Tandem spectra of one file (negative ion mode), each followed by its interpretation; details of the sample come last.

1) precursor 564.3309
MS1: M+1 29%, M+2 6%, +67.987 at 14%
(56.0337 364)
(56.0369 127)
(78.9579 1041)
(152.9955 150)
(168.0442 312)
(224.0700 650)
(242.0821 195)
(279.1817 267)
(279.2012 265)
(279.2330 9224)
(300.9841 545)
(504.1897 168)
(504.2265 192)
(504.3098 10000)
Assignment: Composition C27H51NO9P-; not identified further. Another ion of the same compound would help confirm this. tR 549 s. Collision energy 40.

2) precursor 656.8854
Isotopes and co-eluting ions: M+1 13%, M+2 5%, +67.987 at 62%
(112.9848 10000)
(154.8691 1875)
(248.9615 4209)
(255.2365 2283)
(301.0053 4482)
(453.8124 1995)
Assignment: Reads as inorganic or metal-containing ion. tR 549 s. Collision energy 40.

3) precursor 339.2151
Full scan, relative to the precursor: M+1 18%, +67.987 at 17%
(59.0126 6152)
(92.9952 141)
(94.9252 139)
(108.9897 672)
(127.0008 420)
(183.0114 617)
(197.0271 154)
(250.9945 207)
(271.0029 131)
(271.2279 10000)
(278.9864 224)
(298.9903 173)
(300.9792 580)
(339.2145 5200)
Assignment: Best ion formula, uncertain: C17H32NaO5-. Another ion of the same compound would help confirm this. tR 549 s. Collision energy 40.

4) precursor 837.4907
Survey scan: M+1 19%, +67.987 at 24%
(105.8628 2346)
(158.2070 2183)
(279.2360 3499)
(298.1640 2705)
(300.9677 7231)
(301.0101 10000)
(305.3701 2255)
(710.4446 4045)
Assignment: Best ion formula, uncertain: C43H75NaO12P-. Another ion of the same compound would help confirm this. tR 549 s. Collision energy 40.

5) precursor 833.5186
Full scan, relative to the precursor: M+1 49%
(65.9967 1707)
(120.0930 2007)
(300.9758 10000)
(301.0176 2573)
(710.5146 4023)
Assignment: Best ion formula, uncertain: C43H78O13P-. tR 549 s. Collision energy 40.

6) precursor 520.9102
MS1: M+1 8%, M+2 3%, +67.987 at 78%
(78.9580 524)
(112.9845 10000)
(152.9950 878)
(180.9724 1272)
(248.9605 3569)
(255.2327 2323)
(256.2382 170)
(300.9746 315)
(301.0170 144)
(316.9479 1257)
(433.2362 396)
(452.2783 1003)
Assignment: Likely salt cluster ion: C8O8F12Na3-. tR 549 s. Collision energy 40.

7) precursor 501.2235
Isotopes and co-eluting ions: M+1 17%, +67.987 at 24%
(65.0548 353)
(78.9577 3154) O3P-
(79.8991 320)
(96.9693 462) H2O4P-
(152.9949 10000)
(232.7475 380)
(300.9978 3057)
(433.2350 4146)
(451.8739 336)
Assignment: A weak lead: LPA 18:2, C21H39O7P, [M-H+HCOONa]-. Another ion of the same compound would help confirm this. tR 549 s. Collision energy 40.

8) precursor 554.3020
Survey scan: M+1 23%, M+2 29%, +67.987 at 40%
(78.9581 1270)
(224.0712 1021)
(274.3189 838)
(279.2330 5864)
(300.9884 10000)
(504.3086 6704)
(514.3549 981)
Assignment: Best ion formula, uncertain: C26H50ClNO7P-. This scan alone may not settle the call. tR 549 s. Collision energy 40.

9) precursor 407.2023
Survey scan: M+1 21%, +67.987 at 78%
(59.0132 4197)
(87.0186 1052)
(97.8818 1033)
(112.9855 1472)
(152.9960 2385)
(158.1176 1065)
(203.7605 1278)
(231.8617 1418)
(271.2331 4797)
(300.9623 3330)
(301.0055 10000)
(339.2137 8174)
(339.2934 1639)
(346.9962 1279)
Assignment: Unassigned. tR 550 s. Collision energy 40.

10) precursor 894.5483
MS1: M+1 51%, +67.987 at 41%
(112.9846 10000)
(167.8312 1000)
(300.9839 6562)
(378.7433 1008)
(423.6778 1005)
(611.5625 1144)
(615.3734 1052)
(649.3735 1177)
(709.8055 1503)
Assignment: Best ion formula, uncertain: C46H82NNaO12P-. Another ion of the same compound would help confirm this. tR 550 s. Collision energy 40.

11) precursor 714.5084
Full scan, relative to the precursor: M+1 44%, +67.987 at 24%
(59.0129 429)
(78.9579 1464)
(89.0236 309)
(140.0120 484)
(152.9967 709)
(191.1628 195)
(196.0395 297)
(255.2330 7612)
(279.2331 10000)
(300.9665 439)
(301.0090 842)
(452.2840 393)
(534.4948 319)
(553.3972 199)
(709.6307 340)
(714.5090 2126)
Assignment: Composition C39H73NO8P-; not identified further. This scan alone may not settle the call. tR 550 s. Collision energy 40.

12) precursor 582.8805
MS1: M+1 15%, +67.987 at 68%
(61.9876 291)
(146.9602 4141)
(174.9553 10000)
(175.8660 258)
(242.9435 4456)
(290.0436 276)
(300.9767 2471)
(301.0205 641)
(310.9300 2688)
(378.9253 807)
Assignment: Reads as inorganic or metal-containing ion. tR 550 s. Collision energy 40.

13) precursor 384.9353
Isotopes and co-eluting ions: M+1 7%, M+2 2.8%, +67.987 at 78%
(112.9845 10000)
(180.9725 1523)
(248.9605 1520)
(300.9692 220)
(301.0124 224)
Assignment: Likely salt cluster ion: C6O6F9Na2-. tR 550 s. Collision energy 40.

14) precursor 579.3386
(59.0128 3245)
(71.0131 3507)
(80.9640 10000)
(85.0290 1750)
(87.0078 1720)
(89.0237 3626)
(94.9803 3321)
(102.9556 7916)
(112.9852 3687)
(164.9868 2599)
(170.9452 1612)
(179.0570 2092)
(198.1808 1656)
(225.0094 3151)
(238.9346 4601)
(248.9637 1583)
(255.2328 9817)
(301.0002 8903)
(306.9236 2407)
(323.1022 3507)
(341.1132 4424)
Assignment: Best ion formula, uncertain: C28H51O12-. The spectrum may be mixed. tR 551 s. Collision energy 40.

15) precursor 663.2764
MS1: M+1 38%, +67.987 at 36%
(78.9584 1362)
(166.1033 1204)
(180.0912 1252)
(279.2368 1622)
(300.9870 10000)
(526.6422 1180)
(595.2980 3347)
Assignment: No confident match or formula. tR 551 s. Collision energy 40.

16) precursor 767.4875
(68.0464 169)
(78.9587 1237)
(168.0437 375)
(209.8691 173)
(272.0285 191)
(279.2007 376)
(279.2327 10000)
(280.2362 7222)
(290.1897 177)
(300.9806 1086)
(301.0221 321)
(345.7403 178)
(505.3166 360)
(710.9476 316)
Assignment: Composition C42H72O10P-; not identified further. The spectrum may be mixed. tR 551 s. Collision energy 40.

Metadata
Species: Triticum aestivum
Acquired on: Thermo Q Exactive HF-X Orbitrap
Sample: strain: Zhengmai 7698; method: negative polarity, C18; material: grain; extract: 80% methanol; sample source: wheat grains; chromatography: Reversed phase; Thermo Hypersil GOLD C18 (100 x 2.1mm, 1.9um)
Study: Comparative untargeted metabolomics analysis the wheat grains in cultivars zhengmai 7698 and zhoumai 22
